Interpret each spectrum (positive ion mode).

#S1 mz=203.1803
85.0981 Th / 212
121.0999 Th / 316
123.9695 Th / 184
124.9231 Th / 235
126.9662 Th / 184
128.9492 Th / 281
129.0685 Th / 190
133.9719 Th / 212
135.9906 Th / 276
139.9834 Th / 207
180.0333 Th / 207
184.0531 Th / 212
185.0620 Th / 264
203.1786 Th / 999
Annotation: The ion is C15H23+. A better scan would help confirm this. Some main peaks are unassigned, so the spectrum may be mixed. tR 10.8 min.

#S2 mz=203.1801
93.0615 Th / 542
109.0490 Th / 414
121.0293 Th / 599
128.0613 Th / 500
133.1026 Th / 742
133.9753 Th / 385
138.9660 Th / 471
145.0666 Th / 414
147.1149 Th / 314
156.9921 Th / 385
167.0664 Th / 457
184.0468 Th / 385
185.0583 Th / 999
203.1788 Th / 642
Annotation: The ion is C15H23+. A better scan would help confirm this. Some main peaks are unassigned, so the spectrum may be mixed. tR 10.7 min.

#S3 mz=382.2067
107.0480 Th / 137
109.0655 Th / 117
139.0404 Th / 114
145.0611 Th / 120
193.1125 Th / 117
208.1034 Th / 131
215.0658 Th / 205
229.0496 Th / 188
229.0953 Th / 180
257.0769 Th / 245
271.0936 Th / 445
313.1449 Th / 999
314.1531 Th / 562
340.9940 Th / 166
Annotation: Small ions: 109.0655 C7H9O+. tR 10.3 min.

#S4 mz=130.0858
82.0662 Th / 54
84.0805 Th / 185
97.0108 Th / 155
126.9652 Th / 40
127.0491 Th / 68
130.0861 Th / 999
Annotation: Ion C6H12NO2+, likely [M+H]+ of C6H11NO2; structure open. tR 10.8 min.

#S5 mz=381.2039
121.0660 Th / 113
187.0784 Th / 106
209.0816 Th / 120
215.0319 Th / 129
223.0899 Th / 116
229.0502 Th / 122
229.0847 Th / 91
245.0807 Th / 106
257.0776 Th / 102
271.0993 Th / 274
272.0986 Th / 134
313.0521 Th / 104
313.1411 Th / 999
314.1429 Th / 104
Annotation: Ion formula probably C22H30NaO4+. tR 10.8 min.
Assigned peaks: 209.0816: C11H13O4+ (C11H17Na lost); 215.0319: C10H8NaO4+ (C12H22 lost); 229.0847: C14H13O3+ (C8H17NaO lost); 245.0807: C14H13O4+ (C8H17Na lost); 257.0776: C13H14NaO4+ (C9H16 lost); 313.1411: C17H22NaO4+ (C5H8 lost)
Chance of each structure for C22H30O4 [M+Na]+: Cannabidiolic acid, C=C(C)C1CCC(C)=CC1c1c(O)cc(CCCCC)c(C(=O)O)c1O (0.13); CCCCc1oc(CCc2ccc(O)c(OC3CCCC3)c2)cc1CO (0.05); something else (0.82)

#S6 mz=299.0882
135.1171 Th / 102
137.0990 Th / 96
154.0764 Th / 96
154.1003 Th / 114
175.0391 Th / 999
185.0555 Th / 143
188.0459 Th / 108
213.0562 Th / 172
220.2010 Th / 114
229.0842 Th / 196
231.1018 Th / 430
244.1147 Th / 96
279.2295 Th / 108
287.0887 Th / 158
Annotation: No annotation. tR 10.3 min.

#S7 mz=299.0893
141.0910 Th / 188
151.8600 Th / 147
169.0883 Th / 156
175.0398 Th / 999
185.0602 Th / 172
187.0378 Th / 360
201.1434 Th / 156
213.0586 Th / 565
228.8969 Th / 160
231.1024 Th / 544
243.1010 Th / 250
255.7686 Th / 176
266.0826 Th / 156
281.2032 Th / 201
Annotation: Small ions: 141.0910 C8H13O2+. tR 10.3 min.

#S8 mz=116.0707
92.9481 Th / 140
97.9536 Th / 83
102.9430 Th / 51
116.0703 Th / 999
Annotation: Ion formula probably C5H10NO2+. tR 10.8 min.

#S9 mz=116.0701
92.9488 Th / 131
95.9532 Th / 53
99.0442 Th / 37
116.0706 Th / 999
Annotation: Ion formula probably C5H10NO2+. A better scan would help confirm this. tR 10.3 min.

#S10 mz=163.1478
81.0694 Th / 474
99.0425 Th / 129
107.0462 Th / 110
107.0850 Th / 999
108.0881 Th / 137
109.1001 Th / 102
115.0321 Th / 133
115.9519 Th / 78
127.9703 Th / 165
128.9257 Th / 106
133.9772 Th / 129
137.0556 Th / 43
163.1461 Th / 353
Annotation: The ion is C12H19+. A better scan would help confirm this. tR 10.9 min.
Assigned peaks: 81.0694: C6H9+ (C6H10 lost); 107.0850: C8H11+ (C4H8 lost); 163.1461: C12H19+ (precursor)

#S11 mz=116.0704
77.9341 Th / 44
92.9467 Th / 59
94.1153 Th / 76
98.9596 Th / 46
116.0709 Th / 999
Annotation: Ion formula probably C5H10NO2+. tR 10.8 min.

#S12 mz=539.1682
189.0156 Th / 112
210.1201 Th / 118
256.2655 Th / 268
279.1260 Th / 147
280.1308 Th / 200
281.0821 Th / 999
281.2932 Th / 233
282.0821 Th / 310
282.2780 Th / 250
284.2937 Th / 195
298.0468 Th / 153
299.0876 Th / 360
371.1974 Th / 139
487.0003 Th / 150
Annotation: Ion formula probably C30H28NaO8+. A better scan would help confirm this. tR 10.5 min.

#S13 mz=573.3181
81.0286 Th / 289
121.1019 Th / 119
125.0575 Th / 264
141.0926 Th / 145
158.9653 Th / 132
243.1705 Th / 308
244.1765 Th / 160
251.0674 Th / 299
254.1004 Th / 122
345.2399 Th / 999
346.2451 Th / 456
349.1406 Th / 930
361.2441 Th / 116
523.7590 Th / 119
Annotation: Small ions: 121.1019 C9H13+. tR 10.5 min.

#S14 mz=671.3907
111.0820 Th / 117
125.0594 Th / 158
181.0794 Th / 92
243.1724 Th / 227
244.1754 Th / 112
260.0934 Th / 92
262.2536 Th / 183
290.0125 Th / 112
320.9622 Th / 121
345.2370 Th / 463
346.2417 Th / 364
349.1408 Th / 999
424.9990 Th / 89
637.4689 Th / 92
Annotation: Ion C38H51N6O5+, likely [M+H]+ of C38H50N6O5; structure open. A better scan would help confirm this. tR 10.6 min.
Assigned peaks: 125.0594: C7H9O2+; 243.1724: C15H21N3+•; 260.0934: C15H10N5+; 262.2536: C18H32N+; 345.2370: C17H33N2O5+; 346.2417: C24H30N2+•; 349.1408: C18H17N6O2+

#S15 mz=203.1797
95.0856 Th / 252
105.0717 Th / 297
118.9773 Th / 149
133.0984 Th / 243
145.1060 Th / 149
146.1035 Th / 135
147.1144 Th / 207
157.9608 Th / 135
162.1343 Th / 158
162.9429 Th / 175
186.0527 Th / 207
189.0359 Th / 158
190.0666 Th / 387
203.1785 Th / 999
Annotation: The ion is C15H23+. A better scan would help confirm this. Some main peaks are unassigned, so the spectrum may be mixed. tR 10.7 min.

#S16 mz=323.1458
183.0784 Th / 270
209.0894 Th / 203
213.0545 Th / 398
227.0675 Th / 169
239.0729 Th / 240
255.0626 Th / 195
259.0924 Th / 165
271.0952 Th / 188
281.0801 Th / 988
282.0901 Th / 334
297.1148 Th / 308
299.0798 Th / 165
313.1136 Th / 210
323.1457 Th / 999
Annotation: No confident match or formula. tR 10.3 min.

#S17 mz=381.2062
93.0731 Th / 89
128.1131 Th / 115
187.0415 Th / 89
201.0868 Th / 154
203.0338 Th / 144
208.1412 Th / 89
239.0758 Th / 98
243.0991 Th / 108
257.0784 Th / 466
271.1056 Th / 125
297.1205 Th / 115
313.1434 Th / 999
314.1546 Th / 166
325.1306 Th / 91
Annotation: Ion formula probably C24H29O4+. tR 10.5 min.

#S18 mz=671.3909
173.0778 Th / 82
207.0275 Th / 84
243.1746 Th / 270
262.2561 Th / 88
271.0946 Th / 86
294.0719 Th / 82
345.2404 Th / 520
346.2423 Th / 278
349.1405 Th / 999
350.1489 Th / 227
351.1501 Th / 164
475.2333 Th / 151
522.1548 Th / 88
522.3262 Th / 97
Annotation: Ion formula probably C38H51N6O5+. tR 10.5 min.
Assigned peaks: 243.1746: C17H23O+; 271.0946: C12H11N6O2+; 349.1405: C18H17N6O2+; 350.1489: C20H20N3O3+; 351.1501: C24H19N2O+; 475.2333: C27H31N4O4+ (C11H20N2O lost)

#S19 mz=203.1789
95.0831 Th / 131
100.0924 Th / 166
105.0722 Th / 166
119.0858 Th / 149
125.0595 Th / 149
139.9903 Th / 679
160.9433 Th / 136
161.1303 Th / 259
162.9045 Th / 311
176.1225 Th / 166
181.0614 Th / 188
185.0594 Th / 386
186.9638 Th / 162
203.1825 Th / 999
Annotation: Small ions: 119.0858 C9H11+. tR 10.7 min.

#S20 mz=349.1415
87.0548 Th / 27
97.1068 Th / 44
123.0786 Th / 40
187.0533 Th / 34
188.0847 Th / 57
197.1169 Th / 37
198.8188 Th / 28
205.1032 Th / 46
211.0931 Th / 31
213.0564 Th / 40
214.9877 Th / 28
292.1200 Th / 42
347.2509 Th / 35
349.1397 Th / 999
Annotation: The ion is C20H22NaO4+. Another ion of the same compound would help confirm this. tR 10.6 min.

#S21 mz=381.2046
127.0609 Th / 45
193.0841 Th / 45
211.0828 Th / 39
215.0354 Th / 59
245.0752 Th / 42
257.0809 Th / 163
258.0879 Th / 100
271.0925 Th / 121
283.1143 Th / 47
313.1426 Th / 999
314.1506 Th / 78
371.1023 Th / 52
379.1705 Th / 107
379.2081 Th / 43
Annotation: Ion formula probably C22H30NaO4+. A better scan would help confirm this. tR 10.8 min.

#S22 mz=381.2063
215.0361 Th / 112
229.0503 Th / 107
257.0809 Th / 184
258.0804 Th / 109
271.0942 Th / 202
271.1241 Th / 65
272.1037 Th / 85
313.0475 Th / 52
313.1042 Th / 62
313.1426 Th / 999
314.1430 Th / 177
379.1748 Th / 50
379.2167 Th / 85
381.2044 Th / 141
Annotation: Ion formula probably C24H29O4+. tR 10.8 min.
Assigned peaks: 229.0503: C13H9O4+ (C11H20 lost); 257.0809: C15H13O4+ (C9H16 lost); 313.1426: C19H21O4+ (C5H8 lost); 381.2044: C24H29O4+ (precursor)
Chance of each structure for C24H28O4 [M+H]+: Ponfolin, C=CC(C)(C)Oc1c2c(c(C(C)(C)C=C)c3oc(=O)ccc13)OC(C)(C)C=C2 (0.15); Kinocoumarin, C=CC(C)(C)C1=Cc2c(c(C(C)(C)C=C)c3oc(=O)ccc3c2O)OC1(C)C (0.06); something else (0.79)

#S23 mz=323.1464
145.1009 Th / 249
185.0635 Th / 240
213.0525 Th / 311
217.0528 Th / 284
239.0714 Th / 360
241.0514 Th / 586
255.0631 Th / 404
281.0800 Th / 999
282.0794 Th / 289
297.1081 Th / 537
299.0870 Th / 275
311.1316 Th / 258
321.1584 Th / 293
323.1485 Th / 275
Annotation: Small ions: 145.1009 C11H13+. tR 10.9 min.

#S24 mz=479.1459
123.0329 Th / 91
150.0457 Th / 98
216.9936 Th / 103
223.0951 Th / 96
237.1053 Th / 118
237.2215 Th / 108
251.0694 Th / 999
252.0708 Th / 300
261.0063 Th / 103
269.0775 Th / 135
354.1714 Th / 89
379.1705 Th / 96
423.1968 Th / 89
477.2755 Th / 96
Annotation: The ion is C28H24NaO6+. A better scan would help confirm this. tR 10.5 min.
Assigned peaks: 251.0694: C16H11O3+; 269.0775: C14H14NaO4+

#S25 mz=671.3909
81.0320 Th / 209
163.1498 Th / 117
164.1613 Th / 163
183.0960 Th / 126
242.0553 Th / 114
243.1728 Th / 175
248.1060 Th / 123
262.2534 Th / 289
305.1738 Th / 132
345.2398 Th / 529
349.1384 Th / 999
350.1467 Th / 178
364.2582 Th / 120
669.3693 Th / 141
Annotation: Ion C38H51N6O5+, likely [M+H]+ of C38H50N6O5; structure open. A better scan would help confirm this. tR 10.5 min.
Assigned peaks: 81.0320: C3H3N3+•; 242.0553: C12H8N3O3+; 248.1060: C17H14NO+; 262.2534: C18H32N+; 305.1738: C18H25O4+; 349.1384: C15H19N5O5+•; 350.1467: C15H20N5O5+; 364.2582: C20H34N3O3+

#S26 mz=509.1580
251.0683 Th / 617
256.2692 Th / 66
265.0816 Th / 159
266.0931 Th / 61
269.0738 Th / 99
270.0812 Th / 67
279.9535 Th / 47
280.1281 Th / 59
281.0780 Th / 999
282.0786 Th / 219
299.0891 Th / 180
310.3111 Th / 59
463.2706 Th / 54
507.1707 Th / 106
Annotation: Reads as metal adduct ion. tR 10.3 min.

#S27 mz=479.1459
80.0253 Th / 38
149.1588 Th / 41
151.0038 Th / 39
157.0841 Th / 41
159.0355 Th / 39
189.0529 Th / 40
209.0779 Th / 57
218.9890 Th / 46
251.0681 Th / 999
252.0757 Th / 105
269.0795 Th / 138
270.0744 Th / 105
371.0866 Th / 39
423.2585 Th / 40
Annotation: The ion is C28H24NaO6+. A better scan would help confirm this. tR 10.4 min.
Assigned peaks: 189.0529: C9H10NaO3+; 209.0779: C9H14NaO4+; 251.0681: C14H12NaO3+; 252.0757: C14H13NaO3+•

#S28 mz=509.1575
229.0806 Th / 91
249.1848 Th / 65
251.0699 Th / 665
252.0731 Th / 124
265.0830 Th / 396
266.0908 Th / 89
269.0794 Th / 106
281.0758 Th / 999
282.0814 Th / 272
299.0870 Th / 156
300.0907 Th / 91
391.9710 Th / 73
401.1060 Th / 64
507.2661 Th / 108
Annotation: Reads as metal adduct ion. tR 10.4 min.

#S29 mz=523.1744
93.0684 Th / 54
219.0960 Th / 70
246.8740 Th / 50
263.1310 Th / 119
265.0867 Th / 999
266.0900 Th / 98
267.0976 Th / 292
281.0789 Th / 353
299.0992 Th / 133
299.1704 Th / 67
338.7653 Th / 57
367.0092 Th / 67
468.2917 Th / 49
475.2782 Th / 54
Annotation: Candidate ion formulas, none certain: C24H31N2O9S+ 0.11. tR 10.7 min.

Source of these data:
MS platform: maXis 4G
Study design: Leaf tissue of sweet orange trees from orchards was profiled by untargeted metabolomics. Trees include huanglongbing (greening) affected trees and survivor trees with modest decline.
Method: maXis 4G LC-MS
Run type: blank
Data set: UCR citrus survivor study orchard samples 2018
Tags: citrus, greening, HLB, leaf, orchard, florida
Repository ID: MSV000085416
